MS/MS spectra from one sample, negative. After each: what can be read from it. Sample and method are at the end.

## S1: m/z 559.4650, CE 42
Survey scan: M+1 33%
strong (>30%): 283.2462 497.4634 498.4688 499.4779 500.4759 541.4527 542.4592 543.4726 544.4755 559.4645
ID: Neutral losses: H2O to 541.4527. Ranked ion formulas (unconfirmed): C31H63N2O6- (score 0.75, explains 43%). If right, neutral C31H64N2O6, [M-H]-. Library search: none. Elutes at 10.9 min.

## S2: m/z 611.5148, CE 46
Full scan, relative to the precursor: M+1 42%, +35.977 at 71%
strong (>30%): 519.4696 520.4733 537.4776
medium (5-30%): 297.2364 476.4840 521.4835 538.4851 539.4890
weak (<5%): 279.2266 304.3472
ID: Ranked ion formulas (unconfirmed): C36H71N2O3S- (score 0.61, explains 69%). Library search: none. Elutes at 10.8 min.

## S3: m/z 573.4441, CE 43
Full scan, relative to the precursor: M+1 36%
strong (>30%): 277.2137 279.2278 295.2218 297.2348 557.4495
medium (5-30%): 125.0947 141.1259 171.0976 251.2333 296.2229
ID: Ion formula probably C34H62NaO5-. This ion alone may not settle the call. Elutes at 10.6 min.

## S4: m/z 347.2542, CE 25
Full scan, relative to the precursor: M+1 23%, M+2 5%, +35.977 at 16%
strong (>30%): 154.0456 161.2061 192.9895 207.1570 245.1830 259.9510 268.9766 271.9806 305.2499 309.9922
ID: No confident formula. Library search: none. Elutes at 8.9 min.

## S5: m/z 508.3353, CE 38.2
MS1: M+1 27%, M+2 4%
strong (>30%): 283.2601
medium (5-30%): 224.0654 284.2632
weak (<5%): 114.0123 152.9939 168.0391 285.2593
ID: Composition C25H51NO7P-; not identified further. This ion alone may not settle the call. Elutes at 9.6 min.

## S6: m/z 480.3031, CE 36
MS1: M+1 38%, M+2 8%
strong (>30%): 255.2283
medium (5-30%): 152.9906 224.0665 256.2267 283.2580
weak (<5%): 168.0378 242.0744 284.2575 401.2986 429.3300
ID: Ion formula probably C23H47NO7P-. Some main peaks are unassigned, so the spectrum may be mixed. Elutes at 9.9 min.

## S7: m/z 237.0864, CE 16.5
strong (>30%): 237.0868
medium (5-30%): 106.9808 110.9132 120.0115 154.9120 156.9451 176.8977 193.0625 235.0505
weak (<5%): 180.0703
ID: Ion formula probably C11H13N2O4-. Elutes at 1.8 min.

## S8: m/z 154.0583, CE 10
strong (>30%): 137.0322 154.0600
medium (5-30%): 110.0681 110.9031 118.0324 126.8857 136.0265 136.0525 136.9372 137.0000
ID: Neutral losses: NH3 to 137.0322, CO2 to 110.0681. No confident formula. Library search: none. Elutes at 1.3 min.

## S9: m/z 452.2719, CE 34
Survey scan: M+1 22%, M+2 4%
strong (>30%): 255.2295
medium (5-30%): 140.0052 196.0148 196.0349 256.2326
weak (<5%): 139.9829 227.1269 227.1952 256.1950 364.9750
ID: Composition C21H43NO7P-; not identified further. Likely class: Glycerophospholipids. A better scan would help confirm this. Elutes at 8.8 min.

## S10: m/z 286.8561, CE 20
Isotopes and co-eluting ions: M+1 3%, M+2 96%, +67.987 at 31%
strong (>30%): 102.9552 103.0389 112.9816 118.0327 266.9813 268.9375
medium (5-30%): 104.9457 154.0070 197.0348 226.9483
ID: No confident formula. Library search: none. Elutes at 1.2 min.

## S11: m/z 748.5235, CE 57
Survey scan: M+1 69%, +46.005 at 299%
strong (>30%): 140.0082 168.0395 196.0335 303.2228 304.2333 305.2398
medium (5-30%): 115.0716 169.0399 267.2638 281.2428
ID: Composition C43H75NO7P-; not identified further. This ion alone may not settle the call. Elutes at 11.1 min.

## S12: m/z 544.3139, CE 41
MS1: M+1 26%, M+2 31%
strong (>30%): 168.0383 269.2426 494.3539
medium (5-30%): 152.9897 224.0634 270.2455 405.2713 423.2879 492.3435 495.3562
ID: Ion formula probably C25H52ClNO7P-. This ion alone may not settle the call. Elutes at 9.7 min.

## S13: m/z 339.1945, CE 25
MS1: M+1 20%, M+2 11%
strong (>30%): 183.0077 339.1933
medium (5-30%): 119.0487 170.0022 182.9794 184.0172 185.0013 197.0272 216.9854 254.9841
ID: Ion formula probably C22H27O3-. Elutes at 9.4 min.

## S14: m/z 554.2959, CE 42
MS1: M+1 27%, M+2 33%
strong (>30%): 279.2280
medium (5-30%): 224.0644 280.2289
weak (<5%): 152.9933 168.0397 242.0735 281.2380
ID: Ion formula probably C26H50ClNO7P-. A better scan would help confirm this. Some main peaks are unassigned, so the spectrum may be mixed. Elutes at 8.4 min.

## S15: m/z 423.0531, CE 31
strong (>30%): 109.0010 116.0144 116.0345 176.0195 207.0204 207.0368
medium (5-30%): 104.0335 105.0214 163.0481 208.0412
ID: No confident formula. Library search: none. Elutes at 1.5 min.

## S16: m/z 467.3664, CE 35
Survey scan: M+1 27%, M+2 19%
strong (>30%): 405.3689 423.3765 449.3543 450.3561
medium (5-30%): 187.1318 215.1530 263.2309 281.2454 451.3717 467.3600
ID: Neutral losses: H2O to 449.3543, CO2 to 423.3765. No confident formula. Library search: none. Elutes at 9.8 min.

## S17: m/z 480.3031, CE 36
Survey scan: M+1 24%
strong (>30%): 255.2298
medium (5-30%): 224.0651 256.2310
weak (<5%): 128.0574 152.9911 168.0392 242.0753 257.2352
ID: C23H47NO7P-; most likely C23H48NO7P as [M-H]-. No structure assigned. Likely class: Glycerophospholipids. Elutes at 9.0 min.
Candidates for C23H48NO7P [M-H]-, with the chance of each: CCCCCCCCCCCCCCCC(=O)OCC(O)COP(=O)(O)OCCN(C)C 0.26; CCCCCCCCCCCCCCCC(=O)OC(COCC)COP(=O)(O)OCCN 0.05; none of these 0.69

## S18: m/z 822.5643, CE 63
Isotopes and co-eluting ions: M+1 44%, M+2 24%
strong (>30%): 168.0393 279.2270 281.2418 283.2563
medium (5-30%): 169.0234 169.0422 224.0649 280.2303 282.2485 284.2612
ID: No confident formula. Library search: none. Elutes at 11.8 min.

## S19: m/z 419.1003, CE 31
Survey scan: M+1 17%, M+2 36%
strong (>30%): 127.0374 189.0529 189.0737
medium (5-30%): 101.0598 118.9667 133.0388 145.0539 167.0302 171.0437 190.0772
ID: Ranked ion formulas (unconfirmed): C18H19N4O6S- (score 0.34, explains 93%). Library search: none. Elutes at 4.6 min.

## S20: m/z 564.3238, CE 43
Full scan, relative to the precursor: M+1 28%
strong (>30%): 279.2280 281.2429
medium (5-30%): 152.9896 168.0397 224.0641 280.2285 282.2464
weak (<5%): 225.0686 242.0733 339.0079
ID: Composition C27H51NO9P-; not identified further. A better scan would help confirm this. Elutes at 9.0 min.

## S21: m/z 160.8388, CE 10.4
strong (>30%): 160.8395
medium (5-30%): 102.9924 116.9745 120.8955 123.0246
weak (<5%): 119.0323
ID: Likely inorganic or metal-containing ion. A better scan would help confirm this. Elutes at 5.9 min.

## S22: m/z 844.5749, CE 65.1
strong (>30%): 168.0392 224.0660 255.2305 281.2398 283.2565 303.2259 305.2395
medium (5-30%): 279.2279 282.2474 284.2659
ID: No confident formula. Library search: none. Elutes at 11.1 min.

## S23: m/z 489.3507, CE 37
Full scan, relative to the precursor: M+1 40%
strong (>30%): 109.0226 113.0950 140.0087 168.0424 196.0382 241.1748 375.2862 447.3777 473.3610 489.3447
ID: Ion formula probably C28H50NaO5-. This ion alone may not settle the call. Elutes at 9.9 min.

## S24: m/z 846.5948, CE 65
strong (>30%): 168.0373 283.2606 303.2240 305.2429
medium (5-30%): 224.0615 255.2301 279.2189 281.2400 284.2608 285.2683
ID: Ion formula probably C49H85NO8P-. Likely class: Glycerophospholipids. Elutes at 11.3 min.

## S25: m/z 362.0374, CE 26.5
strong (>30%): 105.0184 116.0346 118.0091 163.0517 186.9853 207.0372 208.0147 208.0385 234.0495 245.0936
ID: No confident formula. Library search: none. Elutes at 1.6 min.

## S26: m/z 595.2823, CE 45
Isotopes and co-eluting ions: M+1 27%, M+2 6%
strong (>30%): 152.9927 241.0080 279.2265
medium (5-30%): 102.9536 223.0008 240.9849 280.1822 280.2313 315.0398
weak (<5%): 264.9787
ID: Composition C27H48O12P-; not identified further. Elutes at 8.7 min.

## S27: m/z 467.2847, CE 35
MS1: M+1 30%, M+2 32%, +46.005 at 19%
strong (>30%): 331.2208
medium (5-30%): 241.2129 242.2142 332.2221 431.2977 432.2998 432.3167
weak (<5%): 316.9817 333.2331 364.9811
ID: Ranked ion formulas (unconfirmed): C23H39N4O6- (score 0.08, explains 53%). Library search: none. Elutes at 8.4 min.

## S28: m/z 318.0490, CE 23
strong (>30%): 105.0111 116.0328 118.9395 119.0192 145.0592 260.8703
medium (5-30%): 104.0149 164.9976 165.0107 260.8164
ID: No confident formula. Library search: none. Elutes at 1.5 min.

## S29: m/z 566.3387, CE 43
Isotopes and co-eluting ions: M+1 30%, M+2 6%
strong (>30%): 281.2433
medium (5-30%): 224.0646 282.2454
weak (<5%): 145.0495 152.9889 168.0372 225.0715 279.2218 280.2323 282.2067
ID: Ion formula probably C27H53NO9P-. A better scan would help confirm this. Some main peaks are unassigned, so the spectrum may be mixed. Elutes at 8.9 min.

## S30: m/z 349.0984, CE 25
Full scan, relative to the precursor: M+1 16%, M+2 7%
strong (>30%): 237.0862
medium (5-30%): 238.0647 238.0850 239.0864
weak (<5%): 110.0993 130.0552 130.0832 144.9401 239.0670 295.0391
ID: Ranked ion formulas (unconfirmed): C12H21N4O4S2- (score 0.30, explains 69%). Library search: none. Elutes at 1.3 min.

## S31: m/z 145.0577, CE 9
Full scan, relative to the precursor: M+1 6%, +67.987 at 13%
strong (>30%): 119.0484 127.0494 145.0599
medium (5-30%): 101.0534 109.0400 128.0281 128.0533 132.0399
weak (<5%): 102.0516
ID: No confident formula. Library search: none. Elutes at 1.3 min.

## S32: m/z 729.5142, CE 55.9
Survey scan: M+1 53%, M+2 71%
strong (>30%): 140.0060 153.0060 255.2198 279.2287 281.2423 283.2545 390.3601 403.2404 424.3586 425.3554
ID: Ion formula probably C39H74N2O8P-. Elutes at 11.2 min.

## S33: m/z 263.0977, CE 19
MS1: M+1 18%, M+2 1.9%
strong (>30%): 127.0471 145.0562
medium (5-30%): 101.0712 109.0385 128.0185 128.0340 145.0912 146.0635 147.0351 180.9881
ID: No confident formula. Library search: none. Elutes at 1.5 min.

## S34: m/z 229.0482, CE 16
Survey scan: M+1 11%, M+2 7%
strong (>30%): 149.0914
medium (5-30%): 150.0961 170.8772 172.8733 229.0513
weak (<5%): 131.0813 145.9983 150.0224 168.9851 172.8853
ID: Neutral losses: SO3 to 149.0914. No confident formula. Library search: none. Elutes at 1.8 min.

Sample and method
Sample origin: Homo sapiens
Mass spectrometer: Agilent 6550 QTOF
Study design: Case-control metabolomics of follicular fluid from women undergoing IVF, comparing women with unexplained infertility to controls whose male partners had abnormal semen parameters. Samples were analysed by HILIC and reversed-phase LC-MS/MS in positive and negative modes.
Run details: method: RPLC negative mode; material: follicular fluid; sample source: Follicular fluid; fertility status: Control
Title: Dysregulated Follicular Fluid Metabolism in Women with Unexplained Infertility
